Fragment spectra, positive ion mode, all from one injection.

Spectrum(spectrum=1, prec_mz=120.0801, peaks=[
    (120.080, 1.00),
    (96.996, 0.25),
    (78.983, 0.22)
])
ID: Ion formula probably C8H10N+. This scan alone may not settle the call. RT 1.2 min.

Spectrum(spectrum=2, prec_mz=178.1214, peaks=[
    (178.122, 1.00, "C11H16NO+ (precursor)"),
    (159.943, 0.05),
    (144.958, 0.10),
    (136.928, 0.04),
    (128.948, 0.05),
    (125.966, 0.07),
    (119.049, 0.45, "C8H7O+ (C3H9N lost)"),
    (91.053, 0.05, "C7H7+ (C4H9NO lost)"),
    (84.959, 0.13)
])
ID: Composition C11H16NO+; not identified further. This scan alone may not settle the call. Confidence 0.97. RT 1.8 min.

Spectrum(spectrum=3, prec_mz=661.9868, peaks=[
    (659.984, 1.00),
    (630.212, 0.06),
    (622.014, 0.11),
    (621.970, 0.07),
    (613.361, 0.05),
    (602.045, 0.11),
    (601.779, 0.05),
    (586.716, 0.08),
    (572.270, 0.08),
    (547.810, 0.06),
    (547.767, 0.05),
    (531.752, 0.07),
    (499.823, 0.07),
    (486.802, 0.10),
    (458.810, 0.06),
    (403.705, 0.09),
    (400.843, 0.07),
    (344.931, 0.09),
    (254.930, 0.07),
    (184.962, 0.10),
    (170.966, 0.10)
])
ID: Reads as inorganic or metal-containing ion. Confidence 0.65. RT 1.5 min.

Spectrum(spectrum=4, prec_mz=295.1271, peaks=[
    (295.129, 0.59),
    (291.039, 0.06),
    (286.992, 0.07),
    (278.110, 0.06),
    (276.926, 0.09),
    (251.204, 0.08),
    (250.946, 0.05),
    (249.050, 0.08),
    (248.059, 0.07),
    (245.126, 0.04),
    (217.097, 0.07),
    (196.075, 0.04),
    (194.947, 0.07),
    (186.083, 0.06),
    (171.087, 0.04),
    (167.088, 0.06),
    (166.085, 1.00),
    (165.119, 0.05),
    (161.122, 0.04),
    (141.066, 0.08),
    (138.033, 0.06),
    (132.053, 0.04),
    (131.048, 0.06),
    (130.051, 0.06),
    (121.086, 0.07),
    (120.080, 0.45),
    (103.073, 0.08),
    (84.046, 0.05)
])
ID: Composition C14H19N2O5+; not identified further. This scan alone may not settle the call. RT 2.4 min.

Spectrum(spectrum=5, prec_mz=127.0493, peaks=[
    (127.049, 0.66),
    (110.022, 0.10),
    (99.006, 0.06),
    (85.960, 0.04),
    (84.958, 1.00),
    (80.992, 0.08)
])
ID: Ion formula probably C5H7N2O2+. This scan alone may not settle the call. Some main peaks are unassigned, so the spectrum may be mixed. RT 0.7 min.

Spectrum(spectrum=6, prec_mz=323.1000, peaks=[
    (323.096, 0.05),
    (321.312, 0.05),
    (303.136, 0.08),
    (300.974, 0.11),
    (296.076, 0.09),
    (295.078, 0.07),
    (281.007, 0.06),
    (279.127, 0.11),
    (279.086, 0.09),
    (278.100, 0.32),
    (277.094, 1.00, "C15H14N2NaO2+ (CH2O2 lost)"),
    (276.150, 0.16),
    (275.141, 0.06),
    (274.053, 0.11),
    (265.247, 0.07),
    (260.137, 0.06),
    (252.087, 0.17, "C13H13N2NaO2+•"),
    (251.084, 0.30),
    (233.070, 0.34, "C15H9N2O+ (CH7NaO3 lost)"),
    (231.048, 0.09),
    (207.052, 0.19, "C11H8N2NaO+"),
    (204.877, 0.08),
    (189.040, 0.14, "C8H8NNaO3+•"),
    (181.039, 0.07),
    (163.005, 0.09),
    (159.037, 0.08, "C3H8N2NaO4+"),
    (145.020, 0.09),
    (123.079, 0.07),
    (119.082, 0.08)
])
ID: Ion formula probably C16H16N2NaO4+. This scan alone may not settle the call. Confidence 0.78. RT 2.3 min.
Chance of each structure for C16H16N2O4 [M+Na]+: Phenmedipham, COC(=O)Nc1cccc(OC(=O)Nc2cccc(C)c2)c1 (0.19); not listed (0.81)

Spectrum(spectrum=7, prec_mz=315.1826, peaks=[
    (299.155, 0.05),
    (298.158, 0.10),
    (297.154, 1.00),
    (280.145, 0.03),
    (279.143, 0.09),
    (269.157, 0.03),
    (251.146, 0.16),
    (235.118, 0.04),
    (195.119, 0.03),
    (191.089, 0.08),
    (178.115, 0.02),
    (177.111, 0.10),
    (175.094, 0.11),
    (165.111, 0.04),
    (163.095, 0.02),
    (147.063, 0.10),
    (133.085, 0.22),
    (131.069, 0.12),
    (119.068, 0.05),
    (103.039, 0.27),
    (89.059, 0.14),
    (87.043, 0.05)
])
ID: Probably not a sample metabolite as such: magnesium adduct ion, MgC15H31O3S+. Confidence 0.50. RT 2.5 min.

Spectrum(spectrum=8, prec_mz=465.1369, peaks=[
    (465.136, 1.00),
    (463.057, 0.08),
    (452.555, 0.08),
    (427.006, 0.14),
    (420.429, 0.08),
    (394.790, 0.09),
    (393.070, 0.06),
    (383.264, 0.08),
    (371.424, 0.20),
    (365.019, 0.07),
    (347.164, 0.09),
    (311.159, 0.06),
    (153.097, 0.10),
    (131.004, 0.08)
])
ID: Ion formula probably C20H26NaO11+. This scan alone may not settle the call. RT 2.4 min.

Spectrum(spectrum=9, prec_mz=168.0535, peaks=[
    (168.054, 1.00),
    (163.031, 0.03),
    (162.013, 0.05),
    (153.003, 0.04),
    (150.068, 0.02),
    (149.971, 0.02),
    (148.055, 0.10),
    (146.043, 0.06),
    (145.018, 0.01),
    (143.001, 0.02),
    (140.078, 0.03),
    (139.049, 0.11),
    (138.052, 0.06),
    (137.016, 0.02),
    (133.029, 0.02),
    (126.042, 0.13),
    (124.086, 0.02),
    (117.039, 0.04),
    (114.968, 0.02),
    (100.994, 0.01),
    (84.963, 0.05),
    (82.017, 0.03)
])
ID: Neutral losses: C2H2O to 126.042. RT 2.5 min.

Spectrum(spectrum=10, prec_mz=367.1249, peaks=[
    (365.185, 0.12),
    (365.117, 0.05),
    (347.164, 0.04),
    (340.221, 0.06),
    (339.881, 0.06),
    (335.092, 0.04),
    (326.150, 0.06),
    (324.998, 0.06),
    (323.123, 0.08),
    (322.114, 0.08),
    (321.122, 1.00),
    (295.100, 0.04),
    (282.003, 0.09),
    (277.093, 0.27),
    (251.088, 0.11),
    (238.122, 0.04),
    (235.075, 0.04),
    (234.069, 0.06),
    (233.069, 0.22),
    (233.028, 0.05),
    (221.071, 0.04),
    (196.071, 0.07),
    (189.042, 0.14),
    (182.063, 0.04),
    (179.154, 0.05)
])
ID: Ranked ion formulas (unconfirmed): C18H18F3N2O3+ 0.18. RT 2.4 min.

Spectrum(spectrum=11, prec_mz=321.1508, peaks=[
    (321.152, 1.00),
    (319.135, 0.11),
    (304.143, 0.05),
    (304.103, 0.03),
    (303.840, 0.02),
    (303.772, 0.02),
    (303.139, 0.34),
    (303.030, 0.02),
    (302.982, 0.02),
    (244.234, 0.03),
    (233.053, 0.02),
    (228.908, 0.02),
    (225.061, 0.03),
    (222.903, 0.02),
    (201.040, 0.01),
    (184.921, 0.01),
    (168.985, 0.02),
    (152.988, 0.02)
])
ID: Neutral losses: H2O to 303.139. RT 2.4 min.

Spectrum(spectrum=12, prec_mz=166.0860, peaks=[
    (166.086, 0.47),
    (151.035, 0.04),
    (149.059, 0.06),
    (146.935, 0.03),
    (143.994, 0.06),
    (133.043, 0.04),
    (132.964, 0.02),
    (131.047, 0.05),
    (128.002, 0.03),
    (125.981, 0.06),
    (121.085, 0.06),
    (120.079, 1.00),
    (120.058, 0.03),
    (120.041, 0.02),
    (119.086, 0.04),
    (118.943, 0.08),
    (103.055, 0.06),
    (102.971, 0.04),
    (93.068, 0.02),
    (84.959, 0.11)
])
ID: Composition C9H12NO2+; not identified further. This scan alone may not settle the call. RT 1.1 min.

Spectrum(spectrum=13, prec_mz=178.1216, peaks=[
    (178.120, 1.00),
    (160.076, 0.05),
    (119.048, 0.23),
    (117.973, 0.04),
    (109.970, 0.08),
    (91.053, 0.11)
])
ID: Neutral losses: C3H9N to 119.048. Small ions: 91.053 C7H7+. Possible markers: 91.053 (benzyl or tropylium). RT 2.4 min.

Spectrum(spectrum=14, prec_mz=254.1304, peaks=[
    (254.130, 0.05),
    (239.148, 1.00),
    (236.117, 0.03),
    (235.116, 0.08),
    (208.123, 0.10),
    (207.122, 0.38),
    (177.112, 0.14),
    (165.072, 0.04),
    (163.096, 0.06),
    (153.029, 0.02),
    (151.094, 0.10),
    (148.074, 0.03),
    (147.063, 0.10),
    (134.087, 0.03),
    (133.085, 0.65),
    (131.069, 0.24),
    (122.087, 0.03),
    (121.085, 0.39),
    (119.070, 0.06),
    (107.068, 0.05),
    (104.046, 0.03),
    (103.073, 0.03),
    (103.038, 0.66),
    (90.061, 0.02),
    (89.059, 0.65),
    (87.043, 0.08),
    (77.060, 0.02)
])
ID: Unassigned. RT 2.3 min.

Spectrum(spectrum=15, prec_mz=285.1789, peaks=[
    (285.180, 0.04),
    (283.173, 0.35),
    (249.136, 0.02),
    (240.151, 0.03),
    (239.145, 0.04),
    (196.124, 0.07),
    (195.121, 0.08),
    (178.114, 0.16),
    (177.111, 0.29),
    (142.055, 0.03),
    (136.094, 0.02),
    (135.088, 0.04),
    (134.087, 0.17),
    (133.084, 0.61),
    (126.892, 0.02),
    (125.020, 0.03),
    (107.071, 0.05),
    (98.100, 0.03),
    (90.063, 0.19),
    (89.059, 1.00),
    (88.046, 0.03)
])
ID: Small ions: 107.071 C4H11O3+, 89.059 C4H9O2+. Possible markers: 89.059 (polyethylene glycol unit). RT 2.4 min.

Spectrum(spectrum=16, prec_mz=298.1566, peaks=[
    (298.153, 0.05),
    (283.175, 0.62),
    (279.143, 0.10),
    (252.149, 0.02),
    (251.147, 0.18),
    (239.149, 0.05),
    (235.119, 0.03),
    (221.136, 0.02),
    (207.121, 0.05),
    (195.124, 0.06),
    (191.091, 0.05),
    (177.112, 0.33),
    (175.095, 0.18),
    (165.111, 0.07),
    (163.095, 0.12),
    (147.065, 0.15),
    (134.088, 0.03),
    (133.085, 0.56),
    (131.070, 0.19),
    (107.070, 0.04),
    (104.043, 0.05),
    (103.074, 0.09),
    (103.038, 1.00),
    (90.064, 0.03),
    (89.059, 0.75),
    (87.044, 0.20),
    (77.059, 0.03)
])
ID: Small ions: 89.059 C4H9O2+, 87.044 C4H7O2+. Possible markers: 89.059 (polyethylene glycol unit). RT 2.5 min.

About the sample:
Source: Homo sapiens
Acquired on: maXis impact HD
Method: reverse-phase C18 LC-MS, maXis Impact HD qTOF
Extract: 90% ethanol-water
Material: stool (fecal swab)
Data set: American Gut Phase 1 - Metabolomics
